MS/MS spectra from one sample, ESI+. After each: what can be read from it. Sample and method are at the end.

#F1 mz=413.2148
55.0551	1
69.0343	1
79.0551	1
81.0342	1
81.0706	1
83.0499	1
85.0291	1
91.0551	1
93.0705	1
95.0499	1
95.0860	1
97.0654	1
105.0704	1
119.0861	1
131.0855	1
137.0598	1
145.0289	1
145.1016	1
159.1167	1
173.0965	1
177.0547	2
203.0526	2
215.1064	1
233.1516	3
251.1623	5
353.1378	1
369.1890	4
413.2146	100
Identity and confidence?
Likely formula C19H34O8 ([M+Na]+, ion C19H34NaO8+). Confidence 0.71. Collision energy 27.5.
Annotated peaks: 413.2146 C19H34NaO8+ precursor | 369.1890 C17H30NaO7+ (C2H4O lost) | 251.1623 C13H24NaO3+ | 233.1516 C13H22NaO2+ | 215.1064 C14H15O2+ | 203.0526 C6H12NaO6+ | 177.0547 C10H9O3+ | 173.0965 C12H13O+ | 159.1167 C12H15+ | 145.1016 C11H13+ | 145.0289 C9H5O2+ | 137.0598 C8H9O2+ | 131.0855 C10H11+ | 119.0861 C9H11+ | 105.0704 C8H9+ | 97.0654 C6H9O+ | 95.0860 C7H11+ | 95.0499 C6H7O+ | 93.0705 C7H9+ | 91.0551 C7H7+ | 85.0291 C4H5O2+ | 83.0499 C5H7O+ | 81.0706 C6H9+ | 81.0342 C5H5O+ | 79.0551 C6H7+ | 69.0343 C4H5O+ | 55.0551 C4H7+

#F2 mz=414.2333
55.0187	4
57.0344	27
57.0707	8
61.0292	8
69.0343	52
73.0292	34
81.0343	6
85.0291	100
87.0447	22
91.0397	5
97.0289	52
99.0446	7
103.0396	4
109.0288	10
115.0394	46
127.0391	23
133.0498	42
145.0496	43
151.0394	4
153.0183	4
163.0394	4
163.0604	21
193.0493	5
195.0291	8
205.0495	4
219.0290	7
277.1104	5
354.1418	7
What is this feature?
[M+NH4]+ of C17H32O10; a weak lead is hexyl 6-O-pentopyranosylhexopyranoside, CCCCCCOC1OC(COC2OCC(O)C(O)C2O)C(O)C(O)C1O or something close to it. Likely class: Fatty Acyls. Confidence 0.61. Collision energy 27.5.
Possible structures for C17H32O10 [M+NH4]+ (probability): hexyl 6-O-pentopyranosylhexopyranoside, CCCCCCOC1OC(COC2OCC(O)C(O)C2O)C(O)C(O)C1O 61% | 1-Hexanol arabinosylglucoside, CCCCCCOC1OC(COC2OC(CO)C(O)C2O)C(O)C(O)C1O 3% | something else 36%
Annotated peaks: 195.0291 C9H7O5+ | 193.0493 C10H9O4+ | 163.0604 C6H11O5+ | 151.0394 C8H7O3+ | 145.0496 C6H9O4+ | 133.0498 C5H9O4+ | 127.0391 C6H7O3+ | 115.0394 C5H7O3+ | 109.0288 C6H5O2+ | 99.0446 C5H7O2+ | 97.0289 C5H5O2+ | 91.0397 C3H7O3+ | 87.0447 C4H7O2+ | 85.0291 C4H5O2+ | 81.0343 C5H5O+ | 73.0292 C3H5O2+ | 69.0343 C4H5O+ | 61.0292 C2H5O2+ | 57.0707 C4H9+ | 57.0344 C3H5O+

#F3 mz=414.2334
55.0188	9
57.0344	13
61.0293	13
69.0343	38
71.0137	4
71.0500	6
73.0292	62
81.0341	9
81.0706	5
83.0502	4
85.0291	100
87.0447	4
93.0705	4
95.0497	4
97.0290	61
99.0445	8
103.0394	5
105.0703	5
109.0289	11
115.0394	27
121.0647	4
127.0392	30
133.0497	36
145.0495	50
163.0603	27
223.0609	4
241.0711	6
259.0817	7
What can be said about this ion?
[M+NH4]+ of C17H32O10; a weak lead is hexyl 6-O-pentopyranosylhexopyranoside, CCCCCCOC1OC(COC2OCC(O)C(O)C2O)C(O)C(O)C1O or something close to it. Likely class: Fatty Acyls. Confidence 0.61. Collision energy 27.5.
Possible structures for C17H32O10 [M+NH4]+ (probability): hexyl 6-O-pentopyranosylhexopyranoside, CCCCCCOC1OC(COC2OCC(O)C(O)C2O)C(O)C(O)C1O 61% | 1-Hexanol arabinosylglucoside, CCCCCCOC1OC(COC2OC(CO)C(O)C2O)C(O)C(O)C1O 3% | something else 36%
Annotated peaks: 163.0603 C6H11O5+ | 145.0495 C6H9O4+ | 133.0497 C5H9O4+ | 127.0392 C6H7O3+ | 121.0647 C8H9O+ | 115.0394 C5H7O3+ | 109.0289 C6H5O2+ | 105.0703 C8H9+ | 103.0394 C4H7O3+ | 99.0445 C5H7O2+ | 97.0290 C5H5O2+ | 93.0705 C7H9+ | 85.0291 C4H5O2+ | 83.0502 C5H7O+ | 81.0706 C6H9+ | 81.0341 C5H5O+ | 73.0292 C3H5O2+ | 71.0500 C4H7O+ | 69.0343 C4H5O+ | 61.0293 C2H5O2+ | 57.0344 C3H5O+ | 55.0188 C3H3O+

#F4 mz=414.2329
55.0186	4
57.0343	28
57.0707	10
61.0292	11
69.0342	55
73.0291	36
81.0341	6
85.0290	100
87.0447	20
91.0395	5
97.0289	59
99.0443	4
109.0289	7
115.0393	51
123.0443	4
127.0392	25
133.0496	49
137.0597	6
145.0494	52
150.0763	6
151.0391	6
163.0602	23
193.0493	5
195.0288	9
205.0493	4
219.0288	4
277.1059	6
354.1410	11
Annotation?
[M+NH4]+ of C17H32O10; a weak lead is hexyl 6-O-pentopyranosylhexopyranoside, CCCCCCOC1OC(COC2OCC(O)C(O)C2O)C(O)C(O)C1O or something close to it. Likely class: Fatty Acyls. Confidence 0.60. Collision energy 27.5.
Possible structures for C17H32O10 [M+NH4]+ (probability): hexyl 6-O-pentopyranosylhexopyranoside, CCCCCCOC1OC(COC2OCC(O)C(O)C2O)C(O)C(O)C1O 60% | 1-Hexanol arabinosylglucoside, CCCCCCOC1OC(COC2OC(CO)C(O)C2O)C(O)C(O)C1O 3% | something else 37%
Annotated peaks: 205.0493 C11H9O4+ | 195.0288 C9H7O5+ | 193.0493 C10H9O4+ | 163.0602 C6H11O5+ | 151.0391 C8H7O3+ | 150.0763 C5H12NO4+ | 145.0494 C6H9O4+ | 137.0597 C8H9O2+ | 133.0496 C5H9O4+ | 127.0392 C6H7O3+ | 115.0393 C5H7O3+ | 109.0289 C6H5O2+ | 99.0443 C5H7O2+ | 97.0289 C5H5O2+ | 91.0395 C3H7O3+ | 87.0447 C4H7O2+ | 85.0290 C4H5O2+ | 81.0341 C5H5O+ | 73.0291 C3H5O2+ | 69.0342 C4H5O+ | 61.0292 C2H5O2+ | 57.0707 C4H9+ | 57.0343 C3H5O+ | 55.0186 C3H3O+

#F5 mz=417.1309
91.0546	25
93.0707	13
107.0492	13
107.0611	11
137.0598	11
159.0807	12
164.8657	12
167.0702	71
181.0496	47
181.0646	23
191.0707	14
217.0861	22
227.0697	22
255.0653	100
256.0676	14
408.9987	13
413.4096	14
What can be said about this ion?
Best ion formula, uncertain: C23H22NaO6+. Confidence 0.63. Collision energy 27.5.
Annotated peaks: 255.0653 C15H11O4+ | 227.0697 C14H11O3+ | 217.0861 C13H13O3+ | 191.0707 C11H11O3+ | 181.0646 C13H9O+ | 181.0496 C9H9O4+ | 167.0702 C9H11O3+ | 159.0807 C11H11O+ | 137.0598 C8H9O2+ | 107.0492 C7H7O+ | 93.0707 C7H9+ | 91.0546 C7H7+

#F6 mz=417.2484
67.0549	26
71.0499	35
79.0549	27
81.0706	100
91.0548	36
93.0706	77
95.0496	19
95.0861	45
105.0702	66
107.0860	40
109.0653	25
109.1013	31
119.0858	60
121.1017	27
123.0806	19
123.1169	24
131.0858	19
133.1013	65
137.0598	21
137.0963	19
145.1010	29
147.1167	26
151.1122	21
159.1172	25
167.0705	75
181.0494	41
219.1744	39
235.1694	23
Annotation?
Likely formula C21H36O8 ([M+H]+, ion C21H37O8+). Confidence 0.84. Collision energy 27.5.
Annotated peaks: 235.1694 C15H23O2+ | 219.1744 C15H23O+ | 181.0494 C9H9O4+ | 167.0705 C9H11O3+ | 159.1172 C12H15+ | 151.1122 C10H15O+ | 147.1167 C11H15+ | 145.1010 C11H13+ | 137.0963 C9H13O+ | 137.0598 C8H9O2+ | 133.1013 C10H13+ | 131.0858 C10H11+ | 123.1169 C9H15+ | 123.0806 C8H11O+ | 121.1017 C9H13+ | 119.0858 C9H11+ | 109.1013 C8H13+ | 109.0653 C7H9O+ | 107.0860 C8H11+ | 105.0702 C8H9+ | 95.0861 C7H11+ | 95.0496 C6H7O+ | 93.0706 C7H9+ | 91.0548 C7H7+ | 81.0706 C6H9+ | 79.0549 C6H7+ | 71.0499 C4H7O+ | 67.0549 C5H7+

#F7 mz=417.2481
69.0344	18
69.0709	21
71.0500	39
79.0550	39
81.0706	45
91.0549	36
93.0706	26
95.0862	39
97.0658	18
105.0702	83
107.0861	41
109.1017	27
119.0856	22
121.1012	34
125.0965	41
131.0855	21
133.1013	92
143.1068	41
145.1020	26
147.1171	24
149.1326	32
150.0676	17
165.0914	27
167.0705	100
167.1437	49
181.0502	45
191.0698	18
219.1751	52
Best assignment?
Likely formula C21H36O8 ([M+H]+, ion C21H37O8+). Confidence 0.81. Collision energy 27.5.
Annotated peaks: 219.1751 C15H23O+ | 191.0698 C11H11O3+ | 181.0502 C9H9O4+ | 167.1437 C11H19O+ | 167.0705 C9H11O3+ | 165.0914 C10H13O2+ | 150.0676 C9H10O2+• | 149.1326 C11H17+ | 147.1171 C11H15+ | 145.1020 C11H13+ | 143.1068 C8H15O2+ | 133.1013 C10H13+ | 131.0855 C10H11+ | 125.0965 C8H13O+ | 121.1012 C9H13+ | 119.0856 C9H11+ | 109.1017 C8H13+ | 107.0861 C8H11+ | 105.0702 C8H9+ | 97.0658 C6H9O+ | 95.0862 C7H11+ | 93.0706 C7H9+ | 91.0549 C7H7+ | 81.0706 C6H9+ | 79.0550 C6H7+ | 71.0500 C4H7O+ | 69.0709 C5H9+ | 69.0344 C4H5O+

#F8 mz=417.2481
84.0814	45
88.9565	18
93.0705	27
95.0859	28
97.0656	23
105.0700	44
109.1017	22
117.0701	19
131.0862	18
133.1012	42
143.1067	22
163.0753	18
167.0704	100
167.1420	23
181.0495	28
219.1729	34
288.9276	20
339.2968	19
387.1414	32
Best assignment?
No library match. No confident formula. Fragments with one fitting formula: 143.1067 C8H15O2+, 133.1012 C10H13+, 131.0862 C10H11+, 117.0701 C9H9+, 109.1017 C8H13+, 105.0700 C8H9+, 95.0859 C7H11+, 93.0705 C7H9+, 84.0814 C5H10N+. Collision energy 27.5.

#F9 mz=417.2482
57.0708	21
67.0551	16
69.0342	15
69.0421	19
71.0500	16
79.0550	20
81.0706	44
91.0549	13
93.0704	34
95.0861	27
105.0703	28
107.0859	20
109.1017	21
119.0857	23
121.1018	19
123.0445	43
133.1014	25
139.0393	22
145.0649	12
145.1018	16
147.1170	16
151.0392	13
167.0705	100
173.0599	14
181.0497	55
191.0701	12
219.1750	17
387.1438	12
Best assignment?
Likely formula C21H36O8 ([M+H]+, ion C21H37O8+). Confidence 0.81. Collision energy 27.5.
Annotated peaks: 219.1750 C15H23O+ | 191.0701 C11H11O3+ | 181.0497 C9H9O4+ | 173.0599 C11H9O2+ | 167.0705 C9H11O3+ | 151.0392 C8H7O3+ | 147.1170 C11H15+ | 145.1018 C11H13+ | 145.0649 C10H9O+ | 139.0393 C7H7O3+ | 133.1014 C10H13+ | 123.0445 C7H7O2+ | 121.1018 C9H13+ | 119.0857 C9H11+ | 109.1017 C8H13+ | 107.0859 C8H11+ | 105.0703 C8H9+ | 95.0861 C7H11+ | 93.0704 C7H9+ | 91.0549 C7H7+ | 81.0706 C6H9+ | 79.0550 C6H7+ | 71.0500 C4H7O+ | 69.0342 C4H5O+ | 67.0551 C5H7+ | 57.0708 C4H9+

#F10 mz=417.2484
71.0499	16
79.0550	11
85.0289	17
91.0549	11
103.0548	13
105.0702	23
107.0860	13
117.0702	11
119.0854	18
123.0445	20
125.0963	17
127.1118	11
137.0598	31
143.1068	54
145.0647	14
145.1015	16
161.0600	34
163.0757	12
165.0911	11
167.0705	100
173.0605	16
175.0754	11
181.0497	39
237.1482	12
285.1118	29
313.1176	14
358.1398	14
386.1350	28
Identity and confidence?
Best ion formula, uncertain: C21H37O8+. Confidence 0.63. Collision energy 27.5.
Annotated peaks: 237.1482 C14H21O3+ | 181.0497 C9H9O4+ | 175.0754 C11H11O2+ | 173.0605 C11H9O2+ | 167.0705 C9H11O3+ | 165.0911 C10H13O2+ | 163.0757 C10H11O2+ | 161.0600 C10H9O2+ | 145.1015 C11H13+ | 145.0647 C10H9O+ | 143.1068 C8H15O2+ | 137.0598 C8H9O2+ | 127.1118 C8H15O+ | 125.0963 C8H13O+ | 123.0445 C7H7O2+ | 119.0854 C9H11+ | 117.0702 C9H9+ | 107.0860 C8H11+ | 105.0702 C8H9+ | 103.0548 C8H7+ | 91.0549 C7H7+ | 85.0289 C4H5O2+ | 79.0550 C6H7+ | 71.0499 C4H7O+

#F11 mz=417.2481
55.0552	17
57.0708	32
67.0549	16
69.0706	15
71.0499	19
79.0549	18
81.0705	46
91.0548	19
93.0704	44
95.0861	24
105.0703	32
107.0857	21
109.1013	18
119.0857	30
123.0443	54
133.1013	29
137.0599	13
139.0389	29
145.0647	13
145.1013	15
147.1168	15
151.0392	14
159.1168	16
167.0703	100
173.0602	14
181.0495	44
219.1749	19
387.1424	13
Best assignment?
Likely formula C21H36O8 ([M+H]+, ion C21H37O8+). Confidence 0.81. Collision energy 27.5.
Annotated peaks: 219.1749 C15H23O+ | 181.0495 C9H9O4+ | 173.0602 C11H9O2+ | 167.0703 C9H11O3+ | 159.1168 C12H15+ | 151.0392 C8H7O3+ | 147.1168 C11H15+ | 145.1013 C11H13+ | 145.0647 C10H9O+ | 139.0389 C7H7O3+ | 137.0599 C8H9O2+ | 133.1013 C10H13+ | 123.0443 C7H7O2+ | 119.0857 C9H11+ | 109.1013 C8H13+ | 107.0857 C8H11+ | 105.0703 C8H9+ | 95.0861 C7H11+ | 93.0704 C7H9+ | 91.0548 C7H7+ | 81.0705 C6H9+ | 79.0549 C6H7+ | 71.0499 C4H7O+ | 69.0706 C5H9+ | 67.0549 C5H7+ | 57.0708 C4H9+ | 55.0552 C4H7+

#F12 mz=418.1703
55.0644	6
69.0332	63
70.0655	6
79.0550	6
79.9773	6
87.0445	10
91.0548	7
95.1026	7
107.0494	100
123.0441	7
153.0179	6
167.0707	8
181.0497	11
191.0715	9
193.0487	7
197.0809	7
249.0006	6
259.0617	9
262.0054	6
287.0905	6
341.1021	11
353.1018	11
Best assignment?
Best ion formula, uncertain: C18H28NO10+. Confidence 0.51. Collision energy 27.5.
Annotated peaks: 197.0809 C10H13O4+ | 181.0497 C9H9O4+ | 167.0707 C9H11O3+ | 153.0179 C7H5O4+ | 123.0441 C7H7O2+ | 107.0494 C7H7O+ | 91.0548 C7H7+ | 87.0445 C4H7O2+ | 79.0550 C6H7+ | 69.0332 C4H5O+

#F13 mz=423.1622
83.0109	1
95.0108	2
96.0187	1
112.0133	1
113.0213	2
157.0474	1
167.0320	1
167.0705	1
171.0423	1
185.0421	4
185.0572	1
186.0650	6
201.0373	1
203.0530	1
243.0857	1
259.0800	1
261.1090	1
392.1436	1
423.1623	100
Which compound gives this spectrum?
Best ion formula, uncertain: C19H28NaO9+. Confidence 0.81. Collision energy 27.5.
Possible structures for C19H28O9 [M+Na]+ (probability): Hexose +, CC1=CC(=O)CC(C)(C)C1(O)C=CC(=O)COC1OC(CO)C(O)C(O)C1O 18% | CC(=O)C=CC12OC1(C)C(=O)C(OC1OC(CO)C(O)C(O)C1O)CC2(C)C 14% | something else 68%
Annotated peaks: 423.1623 C19H28NaO9+ precursor | 259.0800 C9H16NaO7+ | 243.0857 C11H15O6+ | 203.0530 C6H12NaO6+ | 201.0373 C6H10NaO6+ | 186.0650 C10H11NaO2+• | 185.0572 C10H10NaO2+ | 185.0421 C6H10NaO5+ | 171.0423 C9H8NaO2+ | 167.0705 C9H11O3+ | 167.0320 C6H8NaO4+ | 157.0474 C5H10NaO4+ | 113.0213 C3H6NaO3+ | 95.0108 C3H4NaO2+ | 83.0109 C2H4NaO2+

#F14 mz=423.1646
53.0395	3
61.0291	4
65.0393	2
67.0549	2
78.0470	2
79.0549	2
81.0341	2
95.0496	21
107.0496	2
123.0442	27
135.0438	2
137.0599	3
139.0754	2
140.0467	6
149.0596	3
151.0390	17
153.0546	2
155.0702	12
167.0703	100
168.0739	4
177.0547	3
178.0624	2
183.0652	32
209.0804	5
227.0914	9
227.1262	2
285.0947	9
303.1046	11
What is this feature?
Likely formula C21H26O9 ([M+H]+, ion C21H27O9+). Confidence 0.78. Collision energy 27.5.
Annotated peaks: 227.0914 C11H15O5+ | 209.0804 C11H13O4+ | 183.0652 C9H11O4+ | 167.0703 C9H11O3+ | 155.0702 C8H11O3+ | 151.0390 C8H7O3+ | 123.0442 C7H7O2+ | 95.0496 C6H7O+ | 61.0291 C2H5O2+

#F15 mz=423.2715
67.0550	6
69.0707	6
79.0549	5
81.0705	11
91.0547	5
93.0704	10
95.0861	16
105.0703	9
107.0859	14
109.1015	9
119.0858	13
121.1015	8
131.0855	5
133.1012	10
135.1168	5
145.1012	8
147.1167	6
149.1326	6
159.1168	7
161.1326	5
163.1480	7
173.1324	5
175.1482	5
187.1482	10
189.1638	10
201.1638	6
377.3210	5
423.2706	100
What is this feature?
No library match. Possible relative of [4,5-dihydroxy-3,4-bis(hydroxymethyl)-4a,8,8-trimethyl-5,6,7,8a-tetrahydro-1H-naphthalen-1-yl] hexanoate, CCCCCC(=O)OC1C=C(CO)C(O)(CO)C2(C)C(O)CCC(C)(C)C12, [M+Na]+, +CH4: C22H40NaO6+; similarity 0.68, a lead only. Candidate ion formulas, none certain: C22H38F3O4+ 0.21; C22H40NaO6+ 0.10. Fragments with one fitting formula: 173.1324 C13H17+, 163.1480 C12H19+, 161.1326 C12H17+, 159.1168 C12H15+, 149.1326 C11H17+, 147.1167 C11H15+, 145.1012 C11H13+, 135.1168 C10H15+, 133.1012 C10H13+, 131.0855 C10H11+, 121.1015 C9H13+, 119.0858 C9H11+, 109.1015 C8H13+, 107.0859 C8H11+, 105.0703 C8H9+, 95.0861 C7H11+, 93.0704 C7H9+, 91.0547 C7H7+, 81.0705 C6H9+, 79.0549 C6H7+. Collision energy 27.5.

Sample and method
Study organism: Callistemon rigidus
Acquired on: Q Exactive
Project: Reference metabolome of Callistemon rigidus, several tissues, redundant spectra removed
